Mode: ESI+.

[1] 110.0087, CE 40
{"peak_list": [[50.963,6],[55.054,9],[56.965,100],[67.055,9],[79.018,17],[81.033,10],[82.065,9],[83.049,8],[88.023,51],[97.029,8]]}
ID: Not annotated. Observed at 89 s.

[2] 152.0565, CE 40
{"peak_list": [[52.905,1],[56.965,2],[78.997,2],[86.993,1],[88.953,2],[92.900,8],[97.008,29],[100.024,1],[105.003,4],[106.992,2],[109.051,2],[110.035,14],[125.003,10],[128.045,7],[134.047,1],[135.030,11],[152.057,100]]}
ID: Best ion formula, uncertain: C5H6N5O+. The call may need more than this one scan. Observed at 90 s.

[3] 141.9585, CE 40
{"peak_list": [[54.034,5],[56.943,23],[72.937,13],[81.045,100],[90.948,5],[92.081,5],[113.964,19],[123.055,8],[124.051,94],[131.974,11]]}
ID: Reads as inorganic or metal-containing ion. This scan alone may not settle the call. The spectrum may be mixed. Observed at 97 s.

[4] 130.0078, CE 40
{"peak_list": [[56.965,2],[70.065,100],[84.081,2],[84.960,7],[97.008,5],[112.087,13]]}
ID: Unassigned. The spectrum may be mixed. Observed at 94 s.

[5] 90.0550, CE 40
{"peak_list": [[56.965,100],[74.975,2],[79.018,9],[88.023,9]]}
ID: Best ion formula, uncertain: C3H8NO2+. Much of the strong signal is not assigned to this ion. The spectrum may be mixed. Observed at 94 s.

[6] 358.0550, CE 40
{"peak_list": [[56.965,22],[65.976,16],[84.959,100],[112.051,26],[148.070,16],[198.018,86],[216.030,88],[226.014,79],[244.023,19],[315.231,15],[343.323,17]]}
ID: Precursor loses C5H8O4 to 226.014. Observed at 97 s.

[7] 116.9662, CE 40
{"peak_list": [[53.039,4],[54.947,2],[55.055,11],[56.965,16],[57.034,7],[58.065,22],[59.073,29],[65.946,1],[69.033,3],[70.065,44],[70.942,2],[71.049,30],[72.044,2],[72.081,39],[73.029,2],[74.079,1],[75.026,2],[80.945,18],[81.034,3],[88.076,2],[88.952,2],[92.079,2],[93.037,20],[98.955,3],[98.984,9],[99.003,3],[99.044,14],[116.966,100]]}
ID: Precursor loses 2 H2O to 80.945. The spectrum may be mixed. Observed at 94 s.

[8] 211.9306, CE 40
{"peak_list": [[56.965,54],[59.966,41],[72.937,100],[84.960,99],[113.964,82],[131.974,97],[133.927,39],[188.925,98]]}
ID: Reads as inorganic or metal-containing ion. Observed at 93 s.

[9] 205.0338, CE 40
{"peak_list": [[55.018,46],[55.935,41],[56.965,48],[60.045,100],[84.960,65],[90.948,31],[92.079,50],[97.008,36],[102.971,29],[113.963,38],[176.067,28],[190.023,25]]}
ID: No confident match or formula. Observed at 91 s.

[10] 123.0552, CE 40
{"peak_list": [[53.039,1],[54.034,2,"C3H4N+ (C3H3NO lost)"],[56.965,2],[78.034,1],[79.018,1,"C5H3O+ (CH4N2 lost)"],[79.042,2],[79.054,2],[80.050,27,"C5H6N+ (HNCO lost)"],[81.045,13,"C4H5N2+ (C2H2O lost)"],[86.956,1],[95.049,3],[95.061,1],[96.044,9,"C5H6NO+ (HCN lost)"],[97.008,5],[105.003,4],[106.029,1,"C6H4NO+ (NH3 lost)"],[123.055,100,"C6H7N2O+ (precursor)"]]}
ID: [M+H]+ of C6H6N2O, probably Nicotinamide, NC(=O)c1cccnc1. Likely class: Pyridines and derivatives. Observed at 96 s.
Ranked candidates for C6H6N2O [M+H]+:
- Nicotinamide, NC(=O)c1cccnc1 0.84
- Isonicotinamide, NC(=O)c1ccncc1 0.14
- other 0.02

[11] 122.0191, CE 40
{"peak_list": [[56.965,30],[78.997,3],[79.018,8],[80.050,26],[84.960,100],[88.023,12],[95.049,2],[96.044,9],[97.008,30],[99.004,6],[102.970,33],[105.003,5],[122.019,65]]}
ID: Not annotated. Observed at 95 s.

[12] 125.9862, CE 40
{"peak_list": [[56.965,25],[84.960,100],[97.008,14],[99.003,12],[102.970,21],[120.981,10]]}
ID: Reads as inorganic or metal-containing ion. Observed at 91 s.

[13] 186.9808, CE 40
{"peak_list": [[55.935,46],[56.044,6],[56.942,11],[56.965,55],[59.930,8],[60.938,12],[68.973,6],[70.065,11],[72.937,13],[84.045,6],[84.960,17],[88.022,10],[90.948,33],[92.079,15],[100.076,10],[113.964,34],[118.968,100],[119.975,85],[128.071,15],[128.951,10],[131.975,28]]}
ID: Reads as inorganic or metal-containing ion. Observed at 97 s.

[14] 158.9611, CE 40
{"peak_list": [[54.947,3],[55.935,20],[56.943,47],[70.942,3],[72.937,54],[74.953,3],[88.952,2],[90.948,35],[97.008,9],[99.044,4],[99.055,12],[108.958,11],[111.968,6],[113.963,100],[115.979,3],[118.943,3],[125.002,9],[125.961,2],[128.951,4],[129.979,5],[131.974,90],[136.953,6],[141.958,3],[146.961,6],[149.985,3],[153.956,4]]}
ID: Reads as inorganic or metal-containing ion. The spectrum may be mixed. Observed at 92 s.

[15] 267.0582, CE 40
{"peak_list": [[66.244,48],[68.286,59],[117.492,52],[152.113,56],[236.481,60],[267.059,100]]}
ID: Composition C9H12N2NaO6+; not identified further. This ion alone may not settle the call. Much of the strong signal is not assigned to this ion. Observed at 89 s.

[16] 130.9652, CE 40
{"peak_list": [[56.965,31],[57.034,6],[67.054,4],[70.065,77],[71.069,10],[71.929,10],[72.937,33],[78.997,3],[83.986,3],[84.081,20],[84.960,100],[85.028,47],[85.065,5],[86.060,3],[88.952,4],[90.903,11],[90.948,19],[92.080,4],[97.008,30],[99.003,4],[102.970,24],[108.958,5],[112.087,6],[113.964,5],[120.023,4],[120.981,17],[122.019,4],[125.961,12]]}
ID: Likely calcium adduct ion: CaC2H3O4+. Observed at 92 s.

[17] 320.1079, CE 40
{"peak_list": [[54.945,12],[63.928,10],[92.079,17],[115.050,18,"C4H7N2O2+"],[188.067,100,"C6H10N3O4+ (C5H8O4 lost)"]]}
ID: Best ion formula, uncertain: C11H18N3O8+. Observed at 98 s.

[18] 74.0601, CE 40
{"peak_list": [[55.055,1],[56.050,15,"C3H6N+ (H2O lost)"],[56.965,10],[57.034,24,"C3H5O+ (NH3 lost)"],[57.070,1],[58.029,2,"C2H4NO+ (CH4 lost)"],[61.219,1],[66.577,1],[74.060,100,"C3H8NO+ (precursor)"]]}
ID: Likely formula C3H7NO ([M+H]+, ion C3H8NO+). Observed at 96 s.
Ranked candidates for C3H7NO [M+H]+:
- Propanamide, CCC(N)=O 0.20
- Aminoacetone, CC(=O)CN 0.20
- other 0.60

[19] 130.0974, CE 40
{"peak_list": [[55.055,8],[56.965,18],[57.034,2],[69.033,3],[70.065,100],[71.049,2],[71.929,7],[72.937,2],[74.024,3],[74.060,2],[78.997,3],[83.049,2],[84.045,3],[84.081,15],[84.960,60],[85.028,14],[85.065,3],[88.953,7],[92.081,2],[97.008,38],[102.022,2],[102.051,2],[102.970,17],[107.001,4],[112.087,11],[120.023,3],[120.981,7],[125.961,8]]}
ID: Composition C5H12N3O+; not identified further. The spectrum may be mixed. Observed at 97 s.

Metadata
Organism or sample type: Canis lupus familiaris
Mass spectrometer: Thermo Q Exactive Orbitrap
Material: serum
This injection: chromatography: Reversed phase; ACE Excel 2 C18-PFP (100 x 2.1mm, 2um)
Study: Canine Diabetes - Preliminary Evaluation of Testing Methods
